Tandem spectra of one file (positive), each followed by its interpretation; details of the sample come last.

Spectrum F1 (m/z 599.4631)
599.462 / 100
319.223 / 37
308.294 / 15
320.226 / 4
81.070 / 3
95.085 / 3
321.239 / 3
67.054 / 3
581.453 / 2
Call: Best ion formula, uncertain: C36H64NaO5+. tR 9.6 min.

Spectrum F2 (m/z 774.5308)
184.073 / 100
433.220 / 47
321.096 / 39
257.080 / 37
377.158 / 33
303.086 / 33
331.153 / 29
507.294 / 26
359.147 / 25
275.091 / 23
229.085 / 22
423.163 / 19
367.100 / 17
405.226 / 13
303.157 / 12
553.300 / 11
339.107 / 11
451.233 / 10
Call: Unassigned. tR 9.6 min.

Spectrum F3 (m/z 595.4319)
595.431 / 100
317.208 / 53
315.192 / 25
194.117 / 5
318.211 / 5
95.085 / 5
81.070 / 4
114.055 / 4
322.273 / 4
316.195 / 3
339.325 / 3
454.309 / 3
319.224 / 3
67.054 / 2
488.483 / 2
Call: Best ion formula, uncertain: C36H60NaO5+. Confidence 0.64. tR 9.6 min.

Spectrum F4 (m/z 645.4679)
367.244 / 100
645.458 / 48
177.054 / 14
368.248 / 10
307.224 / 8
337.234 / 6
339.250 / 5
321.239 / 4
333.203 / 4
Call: Best ion formula, uncertain: C37H66NaO7+. This scan alone may not settle the call. Confidence 0.74. tR 9.6 min.

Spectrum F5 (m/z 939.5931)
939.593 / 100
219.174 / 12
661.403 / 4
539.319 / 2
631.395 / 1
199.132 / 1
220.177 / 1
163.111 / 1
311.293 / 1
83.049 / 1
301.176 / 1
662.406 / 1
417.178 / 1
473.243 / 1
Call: [M+Na]+ of C56H84O10; best candidate, uncertain: CC(C)(C)c1cc(CCC(=O)OCC(CO)(COC(=O)CCc2cc(C(C)(C)C)c(O)c(C(C)(C)C)c2)COC(=O)CCc2cc(C(C)(C)C)c(O)c(C(C)(C)C)c2)cc(C(C)(C)C)c1O. Confidence 0.56. tR 9.6 min.
Ranked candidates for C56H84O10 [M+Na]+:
  56% CC(C)(C)c1cc(CCC(=O)OCC(CO)(COC(=O)CCc2cc(C(C)(C)C)c(O)c(C(C)(C)C)c2)COC(=O)CCc2cc(C(C)(C)C)c(O)c(C(C)(C)C)c2)cc(C(C)(C)C)c1O
  44% something else

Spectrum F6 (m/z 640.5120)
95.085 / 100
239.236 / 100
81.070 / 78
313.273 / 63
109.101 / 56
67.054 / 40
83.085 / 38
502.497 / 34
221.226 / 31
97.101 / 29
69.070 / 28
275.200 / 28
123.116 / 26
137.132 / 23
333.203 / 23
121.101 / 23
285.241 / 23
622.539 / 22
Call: Best ion formula, uncertain: C37H70NO7+. This scan alone may not settle the call. Confidence 0.71. tR 9.6 min.

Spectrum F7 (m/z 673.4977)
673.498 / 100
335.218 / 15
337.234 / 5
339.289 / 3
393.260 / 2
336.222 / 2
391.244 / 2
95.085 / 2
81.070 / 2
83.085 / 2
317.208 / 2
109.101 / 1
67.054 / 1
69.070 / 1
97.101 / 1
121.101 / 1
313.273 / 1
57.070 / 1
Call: Best ion formula, uncertain: C39H70NaO7+. tR 9.6 min.

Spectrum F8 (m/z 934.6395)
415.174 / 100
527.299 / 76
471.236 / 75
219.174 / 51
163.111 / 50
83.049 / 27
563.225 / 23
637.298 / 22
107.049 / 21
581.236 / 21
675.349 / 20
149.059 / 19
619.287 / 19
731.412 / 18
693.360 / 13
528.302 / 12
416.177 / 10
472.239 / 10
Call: [M+NH4]+ of C56H84O10, probably CC(C)(C)c1cc(CCC(=O)OCC(CO)(COC(=O)CCc2cc(C(C)(C)C)c(O)c(C(C)(C)C)c2)COC(=O)CCc2cc(C(C)(C)C)c(O)c(C(C)(C)C)c2)cc(C(C)(C)C)c1O. Confidence 0.75. tR 9.6 min.
Ranked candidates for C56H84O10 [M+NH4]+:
  75% CC(C)(C)c1cc(CCC(=O)OCC(CO)(COC(=O)CCc2cc(C(C)(C)C)c(O)c(C(C)(C)C)c2)COC(=O)CCc2cc(C(C)(C)C)c(O)c(C(C)(C)C)c2)cc(C(C)(C)C)c1O
  25% something else

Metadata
Organism: Alternaria
Acquired on: Q Exactive
Sample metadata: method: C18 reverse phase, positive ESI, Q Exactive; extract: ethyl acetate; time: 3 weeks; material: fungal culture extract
Study: Chemical and Genetic Fungal Diversity
Repository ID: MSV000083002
